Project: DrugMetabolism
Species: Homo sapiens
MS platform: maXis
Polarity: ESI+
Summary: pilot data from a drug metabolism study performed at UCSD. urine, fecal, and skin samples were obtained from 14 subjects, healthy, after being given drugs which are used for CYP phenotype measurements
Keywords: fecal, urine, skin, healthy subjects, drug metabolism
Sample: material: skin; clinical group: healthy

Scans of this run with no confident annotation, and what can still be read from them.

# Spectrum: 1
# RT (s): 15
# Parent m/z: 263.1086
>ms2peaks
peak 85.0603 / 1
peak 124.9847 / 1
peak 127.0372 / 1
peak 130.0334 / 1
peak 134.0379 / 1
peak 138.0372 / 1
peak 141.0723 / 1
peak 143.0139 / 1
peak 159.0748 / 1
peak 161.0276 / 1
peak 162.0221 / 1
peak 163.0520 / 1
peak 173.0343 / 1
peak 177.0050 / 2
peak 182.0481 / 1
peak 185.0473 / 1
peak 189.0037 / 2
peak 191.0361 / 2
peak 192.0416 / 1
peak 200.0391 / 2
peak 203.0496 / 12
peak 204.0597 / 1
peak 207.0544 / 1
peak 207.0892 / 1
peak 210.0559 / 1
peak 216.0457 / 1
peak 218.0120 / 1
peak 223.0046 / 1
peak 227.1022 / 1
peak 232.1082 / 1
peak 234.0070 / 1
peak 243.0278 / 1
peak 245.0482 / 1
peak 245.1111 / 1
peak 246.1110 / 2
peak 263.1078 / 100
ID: Ion formula probably C10H16N4NaO3+. This ion alone may not settle the call.

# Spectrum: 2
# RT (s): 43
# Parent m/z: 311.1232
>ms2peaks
peak 89.0661 / 9
peak 105.0298 / 24 <C2H5N2O3+>
peak 106.0272 / 10 <C6H4NO+>
peak 123.0385 / 35 <C2H7N2O4+>
peak 136.0706 / 31
peak 137.0627 / 9
peak 141.0869 / 10
peak 149.0558 / 44 <C4H9N2O4+>
peak 165.0512 / 75 <C4H9N2O5+>
peak 165.0793 / 11
peak 166.0526 / 12
peak 166.0864 / 11 <C9H12NO2+>
peak 177.1192 / 8
peak 181.0847 / 12 <C10H13O3+>
peak 182.0759 / 100
peak 186.0885 / 8
peak 201.0490 / 12 <C7H9N2O5+>
peak 202.0831 / 18
peak 223.0599 / 11 <C11H11O5+>
peak 238.9975 / 20
peak 248.0893 / 16 <C13H14NO4+>
peak 260.0121 / 9
peak 263.0437 / 12
peak 264.1191 / 10
peak 265.0140 / 10
peak 265.1006 / 9
peak 266.1015 / 15 <C13H16NO5+>
peak 283.0288 / 27
peak 286.9689 / 9
peak 287.0161 / 13
peak 292.1312 / 8
peak 292.1577 / 10
peak 294.0938 / 28 <C14H16NO6+>
peak 295.0840 / 10
peak 309.1305 / 11
peak 311.1216 / 47 <C14H19N2O6+ (precursor)>
ID: [M+H]+ of C14H18N2O6; best candidate, uncertain: Glutamyltyrosine, NC(CCC(=O)NC(Cc1ccc(O)cc1)C(=O)O)C(=O)O. Likely class: Carboxylic acids and derivatives.
Chance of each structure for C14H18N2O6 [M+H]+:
- 0.50 Glutamyltyrosine, NC(CCC(=O)NC(Cc1ccc(O)cc1)C(=O)O)C(=O)O
- 0.17 NC(=O)CCC(NC(Cc1ccc(O)cc1)C(=O)O)C(=O)O
- 0.33 other

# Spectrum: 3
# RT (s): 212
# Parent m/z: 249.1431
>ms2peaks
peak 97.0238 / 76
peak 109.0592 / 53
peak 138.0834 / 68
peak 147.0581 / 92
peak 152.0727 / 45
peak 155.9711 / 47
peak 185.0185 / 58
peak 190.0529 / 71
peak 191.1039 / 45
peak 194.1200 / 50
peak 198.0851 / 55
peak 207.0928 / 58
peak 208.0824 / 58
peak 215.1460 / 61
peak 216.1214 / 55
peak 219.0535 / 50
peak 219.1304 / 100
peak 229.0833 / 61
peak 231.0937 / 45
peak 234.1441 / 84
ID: Ion formula probably C13H22NaO3+. This ion alone may not settle the call.
